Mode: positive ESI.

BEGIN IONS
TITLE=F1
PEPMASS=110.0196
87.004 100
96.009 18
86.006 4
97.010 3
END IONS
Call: Likely magnesium adduct ion: MgC2H4N3O+. A better scan would help confirm this. Eluted at 415 s.

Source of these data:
Source: Ceratotherium simum
Instrument: Q Exactive
Extract: 50% methanol
Material: feces
Method: LC-MS/MS, Q Exactive, DDA
Study: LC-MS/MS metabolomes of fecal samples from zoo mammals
